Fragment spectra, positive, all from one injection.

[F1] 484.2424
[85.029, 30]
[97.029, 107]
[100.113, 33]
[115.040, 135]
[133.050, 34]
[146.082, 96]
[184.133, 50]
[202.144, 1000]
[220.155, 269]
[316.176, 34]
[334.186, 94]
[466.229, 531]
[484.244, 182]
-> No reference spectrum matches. No confident formula. By mass alone: 146.082 C6H12NO3+, 115.040 C5H7O3+, 97.029 C5H5O2+. Elutes at 63 s.

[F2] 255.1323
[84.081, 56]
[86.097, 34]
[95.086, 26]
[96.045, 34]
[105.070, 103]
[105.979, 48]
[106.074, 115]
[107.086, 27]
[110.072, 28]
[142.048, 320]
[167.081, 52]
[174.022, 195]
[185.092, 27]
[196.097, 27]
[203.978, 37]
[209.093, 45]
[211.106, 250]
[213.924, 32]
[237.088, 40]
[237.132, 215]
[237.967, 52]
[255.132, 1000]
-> Ion C10H20N2NaO4+, likely [M+Na]+ of C10H20N2O4; structure open. A better scan would help confirm this. Elutes at 68 s.
Peak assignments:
m/z 255.132 precursor
m/z 211.106 C8H16N2NaO3+ (C2H4O lost)
m/z 196.097 C10H14NO3+ (H6NNaO lost)
m/z 185.092 C8H13N2O3+ (C2H7NaO lost)
m/z 167.081 C8H11N2O2+ (C2H9NaO2 lost)
m/z 142.048 C4H9NNaO3+
m/z 107.086 C8H11+
m/z 105.070 C8H9+
m/z 96.045 C5H6NO+
m/z 95.086 C7H11+
m/z 86.097 C5H12N+
m/z 84.081 C5H10N+

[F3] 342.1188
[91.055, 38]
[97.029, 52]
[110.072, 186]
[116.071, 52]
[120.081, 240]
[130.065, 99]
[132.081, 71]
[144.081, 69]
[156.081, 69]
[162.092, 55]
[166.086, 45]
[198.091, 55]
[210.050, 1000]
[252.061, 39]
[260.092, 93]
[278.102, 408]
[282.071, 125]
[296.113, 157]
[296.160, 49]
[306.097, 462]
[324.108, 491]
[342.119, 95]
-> Ion C15H20NO8+, likely [M+H]+ of C15H19NO8; structure open. Likely class: Carboxylic acids and derivatives. Elutes at 64 s.
Structure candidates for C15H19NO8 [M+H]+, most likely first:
O=C(O)C(Cc1ccccc1)NC(=O)C1OC(O)C(O)C(O)C1O (in silico), p=11%
O=CC(O)C(O)C(O)C(O)C(=O)NC(Cc1ccccc1)C(=O)O (in silico), p=5%
not listed, p=84%
Peak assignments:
m/z 342.119 precursor
m/z 324.108 C15H18NO7+ (H2O lost)
m/z 306.097 C15H16NO6+ (2 H2O lost)
m/z 296.113 C14H18NO6+ (CH2O2 lost)
m/z 278.102 C14H16NO5+ (CH2O2 + H2O lost)
m/z 260.092 C14H14NO4+ (CH6O4 lost)
m/z 198.091 C13H12NO+
m/z 166.086 C9H12NO2+
m/z 162.092 C10H12NO+
m/z 156.081 C11H10N+
m/z 144.081 C10H10N+
m/z 132.081 C9H10N+
m/z 130.065 C9H8N+
m/z 120.081 C8H10N+
m/z 116.071 C5H10NO2+
m/z 97.029 C5H5O2+

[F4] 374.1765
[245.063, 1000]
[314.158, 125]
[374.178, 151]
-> Best ion formula, uncertain: C15H29NNaO8+. This ion alone may not settle the call. Elutes at 87 s.
Peak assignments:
m/z 374.178 precursor
m/z 314.158 C13H25NNaO6+ (C2H4O2 lost)
m/z 245.063 C8H14NaO7+

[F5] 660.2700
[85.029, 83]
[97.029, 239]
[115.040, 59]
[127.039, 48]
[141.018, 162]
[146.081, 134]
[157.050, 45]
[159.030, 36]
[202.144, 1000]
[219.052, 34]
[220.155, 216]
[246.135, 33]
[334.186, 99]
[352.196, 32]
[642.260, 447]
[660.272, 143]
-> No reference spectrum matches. Formula candidates: C26H46NO18+, score 0.77; C39H38N3O7+, score 0.15. If C26H46NO18+: assigned ions: 642.260 C26H44NO17+, 334.186 C15H28NO7+, 220.155 C10H22NO4+, 202.144 C10H20NO3+, 157.050 C7H9O4+, 146.081 C6H12NO3+, 141.018 C6H5O4+, 127.039 C6H7O3+, 115.040 C5H7O3+, 97.029 C5H5O2+, 85.029 C4H5O2+. Mass differences fit H2O to 642.260. Elutes at 68 s.

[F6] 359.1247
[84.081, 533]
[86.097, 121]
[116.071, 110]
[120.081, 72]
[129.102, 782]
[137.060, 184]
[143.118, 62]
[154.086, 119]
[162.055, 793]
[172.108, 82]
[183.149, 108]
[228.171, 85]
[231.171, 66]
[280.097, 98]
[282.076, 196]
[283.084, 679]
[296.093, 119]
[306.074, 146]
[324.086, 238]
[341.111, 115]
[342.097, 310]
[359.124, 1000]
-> Best ion formula, uncertain: C18H19N2O6+. Elutes at 95 s.
Peak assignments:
m/z 359.124 precursor
m/z 342.097 C18H16NO6+ (NH3 lost)
m/z 324.086 C18H14NO5+ (H2O + NH3 lost)
m/z 296.093 C17H14NO4+ (CH5NO2 lost)
m/z 283.084 C16H13NO4+•
m/z 282.076 C16H12NO4+ (C2H7NO2 lost)
m/z 280.097 C17H14NO3+ (CH5NO3 lost)
m/z 162.055 C9H8NO2+
m/z 154.086 C8H12NO2+
m/z 137.060 C8H9O2+
m/z 129.102 C6H13N2O+
m/z 120.081 C8H10N+
m/z 116.071 C5H10NO2+
m/z 86.097 C5H12N+
m/z 84.081 C5H10N+

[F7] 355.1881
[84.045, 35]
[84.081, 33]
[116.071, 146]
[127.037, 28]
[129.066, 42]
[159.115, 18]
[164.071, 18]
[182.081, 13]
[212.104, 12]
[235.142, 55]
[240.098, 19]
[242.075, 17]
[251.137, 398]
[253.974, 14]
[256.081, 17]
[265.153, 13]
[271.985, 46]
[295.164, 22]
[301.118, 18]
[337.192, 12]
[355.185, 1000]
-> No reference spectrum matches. No confident formula. By mass alone: 129.066 C5H9N2O2+, 116.071 C5H10NO2+, 84.081 C5H10N+, 84.045 C4H6NO+. Elutes at 85 s.

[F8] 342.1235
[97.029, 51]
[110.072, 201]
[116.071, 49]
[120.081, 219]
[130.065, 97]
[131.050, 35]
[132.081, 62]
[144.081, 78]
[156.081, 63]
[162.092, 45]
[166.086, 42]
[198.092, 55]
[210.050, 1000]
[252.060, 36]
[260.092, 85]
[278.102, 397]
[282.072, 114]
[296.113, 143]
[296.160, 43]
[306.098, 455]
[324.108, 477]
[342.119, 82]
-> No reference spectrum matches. No confident formula. By mass alone: 156.081 C11H10N+, 144.081 C10H10N+, 132.081 C9H10N+, 130.065 C9H8N+, 120.081 C8H10N+, 97.029 C5H5O2+. Commonly read as 120.081 (phenylalanine immonium), though other structures fit. Elutes at 66 s.

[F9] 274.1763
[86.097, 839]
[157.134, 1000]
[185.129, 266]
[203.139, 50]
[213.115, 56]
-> Ion C12H24N3O4+, likely [M+H]+ of C12H23N3O4; structure open. Likely class: Polypeptides. Elutes at 60 s.
Structure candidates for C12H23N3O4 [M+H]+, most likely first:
Ile-Ala-Ala, CCC(C)C(N)C(=O)NC(C)C(=O)NC(C)C(=O)O, p=13%
Leu-Ala-Ala, CC(C)CC(N)C(=O)NC(C)C(=O)NC(C)C(=O)O, p=7%
Ala-Ile-Ala, CCC(C)C(NC(=O)C(C)N)C(=O)NC(C)C(=O)O, p=5%
Ala-Leu-Ala, CC(C)CC(NC(=O)C(C)N)C(=O)NC(C)C(=O)O, p=3%
not listed, p=72%
Peak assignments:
m/z 203.139 C9H19N2O3+ (C3H5NO lost)
m/z 185.129 C9H17N2O2+ (C3H7NO2 lost)
m/z 157.134 C8H17N2O+
m/z 86.097 C5H12N+

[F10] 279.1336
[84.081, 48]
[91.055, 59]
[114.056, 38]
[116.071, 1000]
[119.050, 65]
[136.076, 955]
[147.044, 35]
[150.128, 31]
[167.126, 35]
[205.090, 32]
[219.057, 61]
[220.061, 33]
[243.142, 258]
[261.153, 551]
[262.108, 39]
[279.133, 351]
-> [M+H]+ of C14H18N2O4; a weak lead is tyrosyl-proline, NC(Cc1ccc(O)cc1)C(=O)N1CCCC1C(=O)O or something close to it. Likely class: Carboxylic acids and derivatives. Elutes at 105 s.
Structure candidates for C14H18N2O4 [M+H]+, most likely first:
tyrosyl-proline, NC(Cc1ccc(O)cc1)C(=O)N1CCCC1C(=O)O, p=53%
NC(Cc1cccc(O)c1)C(=O)N1CCCC1C(=O)O (in silico), p=3%
not listed, p=44%
Peak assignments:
m/z 279.133 precursor
m/z 136.076 C8H10NO+
m/z 119.050 C8H7O+
m/z 116.071 C5H10NO2+
m/z 91.055 C7H7+
m/z 84.081 C5H10N+

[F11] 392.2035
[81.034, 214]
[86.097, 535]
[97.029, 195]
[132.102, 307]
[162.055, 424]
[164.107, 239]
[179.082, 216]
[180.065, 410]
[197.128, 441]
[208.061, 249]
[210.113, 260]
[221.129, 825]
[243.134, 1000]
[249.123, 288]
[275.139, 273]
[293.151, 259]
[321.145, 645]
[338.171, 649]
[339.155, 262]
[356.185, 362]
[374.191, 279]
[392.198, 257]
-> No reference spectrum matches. Formula candidates: C16H30N3O8+, score 0.50. Mass differences fit 3 H2O to 338.171. By mass alone: 164.107 C10H14NO+, 97.029 C5H5O2+, 86.097 C5H12N+, 81.034 C5H5O+. Commonly read as 86.097 (leucine or isoleucine immonium), though other structures fit. Elutes at 91 s.

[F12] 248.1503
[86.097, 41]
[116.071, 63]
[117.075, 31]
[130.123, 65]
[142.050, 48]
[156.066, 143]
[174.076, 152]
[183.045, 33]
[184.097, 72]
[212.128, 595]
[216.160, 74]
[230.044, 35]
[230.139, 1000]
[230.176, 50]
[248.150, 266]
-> Ion C11H22NO5+, likely [M+H]+ of C11H21NO5; structure open. Elutes at 76 s.
Peak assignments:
m/z 248.150 precursor
m/z 230.139 C11H20NO4+ (H2O lost)
m/z 212.128 C11H18NO3+ (2 H2O lost)
m/z 184.097 C9H14NO3+ (C2H8O2 lost)
m/z 174.076 C7H12NO4+ (C4H10O lost)
m/z 130.123 C7H16NO+
m/z 116.071 C5H10NO2+
m/z 86.097 C5H12N+

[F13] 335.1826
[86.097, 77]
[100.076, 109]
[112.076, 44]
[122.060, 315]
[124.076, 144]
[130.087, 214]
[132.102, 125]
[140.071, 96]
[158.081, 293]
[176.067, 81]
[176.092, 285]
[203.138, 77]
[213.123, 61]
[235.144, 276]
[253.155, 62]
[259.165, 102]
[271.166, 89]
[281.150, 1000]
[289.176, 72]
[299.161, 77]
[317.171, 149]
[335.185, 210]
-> Ion C14H27N2O7+, likely [M+H]+ of C14H26N2O7; structure open. Elutes at 89 s.
Peak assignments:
m/z 335.185 precursor
m/z 317.171 C14H25N2O6+ (H2O lost)
m/z 299.161 C14H23N2O5+ (2 H2O lost)
m/z 289.176 C13H25N2O5+ (CH2O2 lost)
m/z 281.150 C14H21N2O4+ (3 H2O lost)
m/z 271.166 C13H23N2O4+ (CH2O2 + H2O lost)
m/z 259.165 C12H23N2O4+ (C2H4O3 lost)
m/z 253.155 C13H21N2O3+ (CH6O4 lost)
m/z 235.144 C13H19N2O2+
m/z 213.123 C10H17N2O3+
m/z 176.092 C7H14NO4+
m/z 158.081 C7H12NO3+
m/z 140.071 C7H10NO2+
m/z 132.102 C6H14NO2+
m/z 130.087 C6H12NO2+
m/z 124.076 C7H10NO+
m/z 122.060 C7H8NO+
m/z 112.076 C6H10NO+
m/z 100.076 C5H10NO+
m/z 86.097 C5H12N+

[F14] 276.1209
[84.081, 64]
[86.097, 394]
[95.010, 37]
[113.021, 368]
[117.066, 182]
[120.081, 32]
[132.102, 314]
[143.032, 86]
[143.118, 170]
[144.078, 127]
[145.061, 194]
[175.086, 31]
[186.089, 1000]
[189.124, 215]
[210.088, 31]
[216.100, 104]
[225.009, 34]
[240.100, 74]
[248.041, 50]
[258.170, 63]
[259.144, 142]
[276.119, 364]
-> Ion C13H19NNaO4+, likely [M+Na]+ of C13H19NO4; structure open. Likely class: Benzene and substituted derivatives. Elutes at 81 s.
Peak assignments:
m/z 276.119 precursor
m/z 216.100 C11H15NNaO2+ (C2H4O2 lost)
m/z 186.089 C10H13NNaO+ (C3H6O3 lost)
m/z 144.078 C8H11NNa+
m/z 143.032 C4H8NaO4+
m/z 132.102 C6H14NO2+
m/z 113.021 C3H6NaO3+
m/z 86.097 C5H12N+
m/z 84.081 C5H10N+

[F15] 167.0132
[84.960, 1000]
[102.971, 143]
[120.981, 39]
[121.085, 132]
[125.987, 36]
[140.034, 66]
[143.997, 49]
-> Likely calcium adduct ion: CaC5H7N2O2+. Elutes at 97 s.

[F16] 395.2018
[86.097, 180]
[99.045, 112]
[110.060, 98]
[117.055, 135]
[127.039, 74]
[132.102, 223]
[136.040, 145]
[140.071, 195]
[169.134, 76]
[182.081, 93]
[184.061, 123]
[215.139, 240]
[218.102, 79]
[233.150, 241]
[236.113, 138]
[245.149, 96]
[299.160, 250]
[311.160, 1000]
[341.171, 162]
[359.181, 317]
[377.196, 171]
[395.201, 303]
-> Ion C16H31N2O9+, likely [M+H]+ of C16H30N2O9; structure open. Likely class: Carboxylic acids and derivatives. Elutes at 107 s.
Peak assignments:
m/z 395.201 precursor
m/z 359.181 C16H27N2O7+ (2 H2O lost)
m/z 341.171 C16H25N2O6+ (3 H2O lost)
m/z 311.160 C15H23N2O5+ (CH8O4 lost)
m/z 299.160 C14H23N2O5+ (C2H8O4 lost)
m/z 245.149 C11H21N2O4+
m/z 236.113 C9H18NO6+
m/z 233.150 C10H21N2O4+
m/z 218.102 C9H16NO5+
m/z 215.139 C10H19N2O3+
m/z 184.061 C8H10NO4+
m/z 182.081 C9H12NO3+
m/z 169.134 C9H17N2O+
m/z 140.071 C7H10NO2+
m/z 136.040 C7H6NO2+
m/z 132.102 C6H14NO2+
m/z 127.039 C6H7O3+
m/z 117.055 C5H9O3+
m/z 110.060 C6H8NO+
m/z 99.045 C5H7O2+
m/z 86.097 C5H12N+

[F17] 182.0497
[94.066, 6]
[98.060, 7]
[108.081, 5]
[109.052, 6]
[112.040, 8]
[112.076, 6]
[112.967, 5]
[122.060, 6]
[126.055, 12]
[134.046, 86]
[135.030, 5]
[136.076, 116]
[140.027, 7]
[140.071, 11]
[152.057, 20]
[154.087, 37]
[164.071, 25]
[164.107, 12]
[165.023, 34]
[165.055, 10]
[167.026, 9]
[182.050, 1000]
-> Ion formula C6H8N5S+; adduct and structure open. Elutes at 102 s.

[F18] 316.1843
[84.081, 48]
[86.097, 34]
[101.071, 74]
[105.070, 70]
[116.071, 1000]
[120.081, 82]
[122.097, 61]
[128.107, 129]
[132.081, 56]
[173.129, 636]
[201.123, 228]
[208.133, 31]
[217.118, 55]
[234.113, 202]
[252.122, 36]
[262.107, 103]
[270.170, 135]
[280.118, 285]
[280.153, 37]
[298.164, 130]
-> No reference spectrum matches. No confident formula. By mass alone: 132.081 C9H10N+, 128.107 C7H14NO+, 122.097 C8H12N+, 120.081 C8H10N+, 116.071 C5H10NO2+, 105.070 C8H9+, 101.071 C4H9N2O+. Elutes at 64 s.

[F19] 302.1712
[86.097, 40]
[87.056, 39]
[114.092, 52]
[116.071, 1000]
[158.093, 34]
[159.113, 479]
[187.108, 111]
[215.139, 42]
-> [M+H]+ of C13H23N3O5; probably Ser-Val-Pro, CC(C)C(NC(=O)C(N)CO)C(=O)N1CCCC1C(=O)O or a near isomer. Likely class: Carboxylic acids and derivatives. Elutes at 60 s.
Structure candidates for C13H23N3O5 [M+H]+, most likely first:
Ser-Val-Pro, CC(C)C(NC(=O)C(N)CO)C(=O)N1CCCC1C(=O)O, p=71%
not listed, p=29%
Peak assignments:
m/z 215.139 C10H19N2O3+ (C3H5NO2 lost)
m/z 187.108 C8H15N2O3+
m/z 159.113 C7H15N2O2+
m/z 116.071 C5H10NO2+
m/z 114.092 C6H12NO+
m/z 86.097 C5H12N+

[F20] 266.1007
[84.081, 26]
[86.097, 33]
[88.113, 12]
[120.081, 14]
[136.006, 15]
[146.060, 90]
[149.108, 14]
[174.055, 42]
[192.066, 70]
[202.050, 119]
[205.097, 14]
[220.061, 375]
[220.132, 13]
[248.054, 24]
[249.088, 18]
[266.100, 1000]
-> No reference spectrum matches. No confident formula. By mass alone: 86.097 C5H12N+, 84.081 C5H10N+. Elutes at 109 s.

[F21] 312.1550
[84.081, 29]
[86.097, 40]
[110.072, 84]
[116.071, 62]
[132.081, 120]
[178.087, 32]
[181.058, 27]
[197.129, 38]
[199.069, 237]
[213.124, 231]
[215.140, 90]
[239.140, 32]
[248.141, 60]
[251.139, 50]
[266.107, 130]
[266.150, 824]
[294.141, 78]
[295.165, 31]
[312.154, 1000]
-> Best ion formula, uncertain: C12H23N3NaO5+. This ion alone may not settle the call. Elutes at 84 s.

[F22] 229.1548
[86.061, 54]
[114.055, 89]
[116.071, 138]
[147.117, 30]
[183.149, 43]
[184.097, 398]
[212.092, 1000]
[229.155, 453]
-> Ion C11H21N2O3+, likely [M+H]+ of C11H20N2O3; structure open. Much of the strong signal is not assigned to this ion. Elutes at 65 s.

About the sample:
Organism or sample type: Mus musculus
MS platform: Q Exactive
Preparation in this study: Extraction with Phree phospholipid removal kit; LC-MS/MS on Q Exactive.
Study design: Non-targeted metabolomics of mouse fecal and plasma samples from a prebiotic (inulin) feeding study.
Treatment: inulin prebiotic
Extract: Phree phospholipid removal kit
Material: feces
Study: Plasma and Fecal Samples
